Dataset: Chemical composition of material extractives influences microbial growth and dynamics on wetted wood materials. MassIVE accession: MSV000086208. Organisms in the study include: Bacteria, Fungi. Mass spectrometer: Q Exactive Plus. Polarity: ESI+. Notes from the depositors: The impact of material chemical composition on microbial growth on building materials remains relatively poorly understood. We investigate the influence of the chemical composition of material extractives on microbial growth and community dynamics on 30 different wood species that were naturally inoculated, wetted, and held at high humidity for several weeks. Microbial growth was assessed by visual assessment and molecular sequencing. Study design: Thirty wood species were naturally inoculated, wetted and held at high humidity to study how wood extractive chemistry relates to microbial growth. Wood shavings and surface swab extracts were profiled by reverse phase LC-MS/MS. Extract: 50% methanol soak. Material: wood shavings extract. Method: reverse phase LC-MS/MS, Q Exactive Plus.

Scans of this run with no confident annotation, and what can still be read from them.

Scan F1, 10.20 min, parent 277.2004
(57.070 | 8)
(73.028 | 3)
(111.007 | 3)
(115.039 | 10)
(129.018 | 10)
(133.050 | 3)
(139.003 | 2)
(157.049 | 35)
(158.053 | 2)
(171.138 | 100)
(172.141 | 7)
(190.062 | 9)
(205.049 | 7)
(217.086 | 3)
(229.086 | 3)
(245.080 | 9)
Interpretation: Small ions: 57.070 C4H9+.

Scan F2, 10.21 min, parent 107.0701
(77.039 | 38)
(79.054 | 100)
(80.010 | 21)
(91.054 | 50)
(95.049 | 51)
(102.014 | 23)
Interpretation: The ion is C4H11O3+. A better scan would help confirm this.

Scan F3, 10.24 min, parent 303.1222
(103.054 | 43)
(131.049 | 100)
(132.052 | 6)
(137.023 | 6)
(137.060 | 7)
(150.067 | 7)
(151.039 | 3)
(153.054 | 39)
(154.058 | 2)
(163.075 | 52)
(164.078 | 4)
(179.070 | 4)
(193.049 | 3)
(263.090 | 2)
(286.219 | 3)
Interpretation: C17H19O5+; most likely C17H18O5 as [M+H]+. No structure assigned.
Peak assignments: 163.075 = C10H11O2+ | 153.054 = C8H9O3+ | 137.060 = C8H9O2+ | 137.023 = C7H5O3+ | 131.049 = C9H7O+ | 103.054 = C8H7+
Structure candidates for C17H18O5 [M+H]+, most likely first: 0.14 COc1cc(C=CCc2ccc(O)c(O)c2OC)ccc1O | 0.07 COc1cc(C=CCc2ccc(OC)c(O)c2O)ccc1O | 0.03 COc1cc(C2CCc3cc(O)c(OC)cc3O2)ccc1O | 0.76 other

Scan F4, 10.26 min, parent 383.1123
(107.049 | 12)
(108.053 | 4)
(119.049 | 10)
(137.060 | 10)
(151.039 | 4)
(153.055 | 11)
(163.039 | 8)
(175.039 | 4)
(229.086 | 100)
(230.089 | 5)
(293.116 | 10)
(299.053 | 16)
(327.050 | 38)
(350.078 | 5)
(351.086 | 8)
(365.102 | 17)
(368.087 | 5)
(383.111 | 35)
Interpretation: C21H19O7+; most likely C21H18O7 as [M+H]+. No structure assigned.
Peak assignments: 383.111 = C21H19O7+ (precursor) | 365.102 = C21H17O6+ (H2O lost) | 351.086 = C20H15O6+ (CH4O lost) | 327.050 = C17H11O7+ (C4H8 lost) | 299.053 = C16H11O6+ (C5H8O lost) | 293.116 = C19H17O3+ (C2H2O4 lost) | 229.086 = C14H13O3+ | 175.039 = C10H7O3+ | 163.039 = C9H7O3+ | 153.055 = C8H9O3+ | 137.060 = C8H9O2+ | 119.049 = C8H7O+ | 107.049 = C7H7O+

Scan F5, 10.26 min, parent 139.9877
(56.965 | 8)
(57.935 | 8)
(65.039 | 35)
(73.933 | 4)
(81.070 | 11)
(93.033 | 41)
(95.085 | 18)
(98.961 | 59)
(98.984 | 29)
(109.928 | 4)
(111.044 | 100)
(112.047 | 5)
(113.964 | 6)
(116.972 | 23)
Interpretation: Unknown.

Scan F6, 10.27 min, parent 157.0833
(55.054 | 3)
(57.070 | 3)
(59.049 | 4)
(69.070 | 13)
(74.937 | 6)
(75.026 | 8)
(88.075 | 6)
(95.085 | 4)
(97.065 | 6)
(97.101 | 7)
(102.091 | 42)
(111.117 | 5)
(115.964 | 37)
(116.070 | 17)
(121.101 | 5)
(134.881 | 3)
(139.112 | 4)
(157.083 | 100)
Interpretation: Ion formula probably C6H14NaO3+.

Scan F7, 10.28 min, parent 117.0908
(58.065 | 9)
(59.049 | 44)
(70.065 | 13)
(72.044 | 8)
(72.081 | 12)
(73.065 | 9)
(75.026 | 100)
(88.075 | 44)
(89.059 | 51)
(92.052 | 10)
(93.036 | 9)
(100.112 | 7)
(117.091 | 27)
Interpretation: Mass differences fit C2H4 to 89.059. Small ions: 89.059 C4H9O2+, 88.075 C4H10NO+, 72.081 C4H10N+, 72.044 C3H6NO+, 70.065 C4H8N+, 59.049 C3H7O+, 58.065 C3H8N+. Commonly read as 89.059 (polyethylene glycol unit), though other structures fit.

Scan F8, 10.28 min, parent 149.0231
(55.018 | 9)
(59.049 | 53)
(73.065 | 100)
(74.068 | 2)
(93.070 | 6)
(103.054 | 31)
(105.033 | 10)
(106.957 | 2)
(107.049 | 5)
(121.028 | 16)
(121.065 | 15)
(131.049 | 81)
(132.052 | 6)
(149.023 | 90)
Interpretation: Ion formula probably C8H5O3+. A better scan would help confirm this. Some main peaks are unassigned, so the spectrum may be mixed.

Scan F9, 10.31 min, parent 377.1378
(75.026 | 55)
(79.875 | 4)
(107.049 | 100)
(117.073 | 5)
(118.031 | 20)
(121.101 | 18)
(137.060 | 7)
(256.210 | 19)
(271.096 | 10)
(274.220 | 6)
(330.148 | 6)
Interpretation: Ion formula probably C23H21O5+.
Peak assignments: 271.096 = C16H15O4+ | 137.060 = C8H9O2+ | 121.101 = C9H13+ | 107.049 = C7H7O+
Structure candidates for C23H20O5 [M+H]+, most likely first: 0.20 COc1c(O)ccc2c1ccc1c(Cc3ccc(O)cc3)c(O)cc(OC)c12 | 0.80 other

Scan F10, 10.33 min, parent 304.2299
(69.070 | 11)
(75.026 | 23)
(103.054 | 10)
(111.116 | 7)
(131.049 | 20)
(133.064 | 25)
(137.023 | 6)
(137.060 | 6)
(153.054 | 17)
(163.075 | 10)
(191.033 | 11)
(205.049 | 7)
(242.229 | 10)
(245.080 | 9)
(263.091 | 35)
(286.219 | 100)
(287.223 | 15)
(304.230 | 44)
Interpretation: Mass differences fit H2O to 286.219. Small ions: 111.116 C8H15+, 103.054 C8H7+, 69.070 C5H9+.

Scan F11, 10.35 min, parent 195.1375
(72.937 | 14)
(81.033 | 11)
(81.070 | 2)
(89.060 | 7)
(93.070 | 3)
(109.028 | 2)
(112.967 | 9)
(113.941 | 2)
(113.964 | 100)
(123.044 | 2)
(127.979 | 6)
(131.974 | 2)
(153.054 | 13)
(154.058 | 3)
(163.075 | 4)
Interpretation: C12H19O2+; most likely C12H18O2 as [M+H]+. No structure assigned. Some main peaks are unassigned, so the spectrum may be mixed.

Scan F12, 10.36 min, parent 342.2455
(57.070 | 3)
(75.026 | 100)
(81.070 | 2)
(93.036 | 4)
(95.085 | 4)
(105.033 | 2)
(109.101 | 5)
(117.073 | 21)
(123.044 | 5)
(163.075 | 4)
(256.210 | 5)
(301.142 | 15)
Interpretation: Candidate ion formulas, none certain: C19H36NO2S+ (score 0.74, explains 89%). Top candidate: [M+H]+ of C19H35NO2S. If C19H36NO2S+: fragments: 256.210 C15H30NS+, 163.075 C10H11O2+, 123.044 C7H7O2+, 117.073 C6H13S+, 109.101 C8H13+, 95.085 C7H11+, 75.026 C3H7S+.

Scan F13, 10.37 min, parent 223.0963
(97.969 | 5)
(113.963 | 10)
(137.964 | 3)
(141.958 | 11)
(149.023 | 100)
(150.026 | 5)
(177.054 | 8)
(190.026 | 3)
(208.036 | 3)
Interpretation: [M+H]+ of C12H14O4; best candidate, uncertain: Diethyl phthalate, CCOC(=O)c1ccccc1C(=O)OCC. Class: Benzene and substituted derivatives.
Peak assignments: 177.054 = C10H9O3+ (C2H6O lost) | 149.023 = C8H5O3+ (C4H10O lost)
Structure candidates for C12H14O4 [M+H]+, most likely first: 0.58 Diethyl phthalate, CCOC(=O)c1ccccc1C(=O)OCC | 0.42 other

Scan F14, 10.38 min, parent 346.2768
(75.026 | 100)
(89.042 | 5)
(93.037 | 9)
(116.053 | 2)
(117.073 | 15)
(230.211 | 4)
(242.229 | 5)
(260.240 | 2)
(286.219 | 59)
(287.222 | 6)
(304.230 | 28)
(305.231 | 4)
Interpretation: Mass differences fit C3H6 to 304.230. Candidate ion formulas, none certain: C19H40NO2S+ (score 0.27, explains 84%).

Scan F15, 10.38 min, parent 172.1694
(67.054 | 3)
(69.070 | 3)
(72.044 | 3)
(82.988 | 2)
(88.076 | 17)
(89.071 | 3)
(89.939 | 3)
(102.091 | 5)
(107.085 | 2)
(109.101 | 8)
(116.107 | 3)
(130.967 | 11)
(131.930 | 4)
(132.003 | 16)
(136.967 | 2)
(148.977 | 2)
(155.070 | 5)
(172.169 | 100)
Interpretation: C10H22NO+; most likely C10H21NO as [M+H]+. No structure assigned.

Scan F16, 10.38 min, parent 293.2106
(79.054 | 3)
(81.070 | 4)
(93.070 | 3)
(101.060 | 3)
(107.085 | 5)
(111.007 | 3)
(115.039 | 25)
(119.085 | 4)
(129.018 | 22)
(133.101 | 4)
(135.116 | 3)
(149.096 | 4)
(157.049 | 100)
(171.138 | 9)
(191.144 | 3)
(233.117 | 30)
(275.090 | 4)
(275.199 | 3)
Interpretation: Ion formula probably C18H29O3+. A better scan would help confirm this. Some main peaks are unassigned, so the spectrum may be mixed.

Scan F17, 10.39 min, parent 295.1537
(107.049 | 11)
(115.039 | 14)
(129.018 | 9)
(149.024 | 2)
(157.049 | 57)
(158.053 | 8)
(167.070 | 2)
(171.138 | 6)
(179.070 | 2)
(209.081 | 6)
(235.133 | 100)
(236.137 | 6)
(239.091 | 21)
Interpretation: Ion formula probably C16H23O5+.
Peak assignments: 239.091 = C12H15O5+ (C4H8 lost) | 235.133 = C14H19O3+ (C2H4O2 lost) | 209.081 = C11H13O4+ (C5H10O lost) | 171.138 = C10H19O2+ | 157.049 = C7H9O4+ | 129.018 = C5H5O4+ | 115.039 = C5H7O3+ | 107.049 = C7H7O+

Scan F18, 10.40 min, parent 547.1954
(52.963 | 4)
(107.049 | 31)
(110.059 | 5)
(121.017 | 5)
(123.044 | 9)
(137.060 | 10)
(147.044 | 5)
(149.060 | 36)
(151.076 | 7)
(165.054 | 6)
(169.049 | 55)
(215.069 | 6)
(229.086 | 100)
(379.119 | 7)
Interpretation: Ion formula probably C31H31O9+.
Peak assignments: 379.119 = C22H19O6+ | 229.086 = C14H13O3+ | 215.069 = C13H11O3+ | 169.049 = C8H9O4+ | 165.054 = C9H9O3+ | 151.076 = C9H11O2+ | 149.060 = C9H9O2+ | 147.044 = C9H7O2+ | 137.060 = C8H9O2+ | 123.044 = C7H7O2+ | 107.049 = C7H7O+
Structure candidates for C31H30O9 [M+H]+, most likely first: 0.14 CC(=O)c1c(O)c(C)c(O)c(Cc2c(O)c3c(c(C(=O)C=Cc4ccc(O)c(O)c4)c2O)CC(C)(C)C=C3)c1O | 0.86 other

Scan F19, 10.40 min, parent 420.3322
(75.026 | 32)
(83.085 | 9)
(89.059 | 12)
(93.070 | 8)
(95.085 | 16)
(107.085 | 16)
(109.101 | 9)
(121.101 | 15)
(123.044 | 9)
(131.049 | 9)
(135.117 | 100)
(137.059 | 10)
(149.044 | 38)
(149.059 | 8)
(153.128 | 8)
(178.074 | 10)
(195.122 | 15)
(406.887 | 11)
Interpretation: C22H46NO6+; most likely C22H42O6 as [M+NH4]+. No structure assigned. A better scan would help confirm this.
Peak assignments: 195.122 = C8H19O5+ | 153.128 = C10H17O+ | 149.059 = C9H9O2+ | 149.044 = C5H9O5+ | 137.059 = C8H9O2+ | 135.117 = C10H15+ | 131.049 = C9H7O+ | 123.044 = C7H7O2+ | 121.101 = C9H13+ | 109.101 = C8H13+ | 107.085 = C8H11+ | 95.085 = C7H11+ | 93.070 = C7H9+ | 83.085 = C6H11+

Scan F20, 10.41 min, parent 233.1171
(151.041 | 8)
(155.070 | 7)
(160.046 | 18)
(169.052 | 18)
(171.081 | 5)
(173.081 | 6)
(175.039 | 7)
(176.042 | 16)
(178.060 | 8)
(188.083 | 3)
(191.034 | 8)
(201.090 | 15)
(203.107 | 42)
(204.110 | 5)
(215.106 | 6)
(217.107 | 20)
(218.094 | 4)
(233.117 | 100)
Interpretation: The ion is C14H17O3+.

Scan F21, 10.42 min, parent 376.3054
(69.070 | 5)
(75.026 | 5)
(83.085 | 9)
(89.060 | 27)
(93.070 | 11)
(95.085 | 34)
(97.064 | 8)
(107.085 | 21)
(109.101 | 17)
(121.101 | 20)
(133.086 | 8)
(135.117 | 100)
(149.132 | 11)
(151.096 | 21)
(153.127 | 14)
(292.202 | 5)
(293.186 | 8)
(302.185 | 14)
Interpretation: C20H42NO5+; most likely C20H38O5 as [M+NH4]+. No structure assigned.
Peak assignments: 153.127 = C10H17O+ | 151.096 = C6H15O4+ | 149.132 = C11H17+ | 135.117 = C10H15+ | 121.101 = C9H13+ | 109.101 = C8H13+ | 107.085 = C8H11+ | 97.064 = C6H9O+ | 95.085 = C7H11+ | 93.070 = C7H9+ | 83.085 = C6H11+ | 69.070 = C5H9+

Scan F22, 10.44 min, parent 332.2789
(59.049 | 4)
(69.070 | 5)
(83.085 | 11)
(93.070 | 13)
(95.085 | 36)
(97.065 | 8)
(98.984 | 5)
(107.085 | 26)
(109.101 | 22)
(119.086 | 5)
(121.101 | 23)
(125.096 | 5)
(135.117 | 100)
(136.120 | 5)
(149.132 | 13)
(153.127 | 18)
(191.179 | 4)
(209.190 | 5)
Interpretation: C18H38NO4+; most likely C18H34O4 as [M+NH4]+. No structure assigned.
Peak assignments: 153.127 = C10H17O+ | 149.132 = C11H17+ | 135.117 = C10H15+ | 125.096 = C8H13O+ | 121.101 = C9H13+ | 119.086 = C9H11+ | 109.101 = C8H13+ | 107.085 = C8H11+ | 97.065 = C6H9O+ | 95.085 = C7H11+ | 93.070 = C7H9+ | 83.085 = C6H11+ | 69.070 = C5H9+ | 59.049 = C3H7O+
Structure candidates for C18H34O4 [M+NH4]+, most likely first: 0.29 CC(C)CC(C)(C#CC(C)(CC(C)C)OCCO)OCCO | 0.71 other

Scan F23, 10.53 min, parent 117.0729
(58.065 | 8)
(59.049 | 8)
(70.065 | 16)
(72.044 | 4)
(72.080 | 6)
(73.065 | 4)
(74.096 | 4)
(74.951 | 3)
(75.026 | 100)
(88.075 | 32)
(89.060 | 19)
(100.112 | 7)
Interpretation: Mass differences fit C3H6 to 75.026.

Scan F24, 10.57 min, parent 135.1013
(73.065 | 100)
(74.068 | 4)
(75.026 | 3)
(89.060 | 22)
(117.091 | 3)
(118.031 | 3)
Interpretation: [M+H]+ of C6H14O3, probably 2-(2-Ethoxyethoxy)ethanol, CCOCCOCCO. Class: Organooxygen compounds.
Peak assignments: 89.060 = C4H9O2+ (C2H6O lost) | 73.065 = C4H9O+ (*CCOCC)
Structure candidates for C6H14O3 [M+H]+, most likely first: 0.80 2-(2-Ethoxyethoxy)ethanol, CCOCCOCCO | 0.20 other

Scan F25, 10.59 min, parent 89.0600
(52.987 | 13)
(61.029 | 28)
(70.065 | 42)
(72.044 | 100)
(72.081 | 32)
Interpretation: Mass differences fit C2H4 to 61.029. Small ions: 61.029 C2H5O2+.
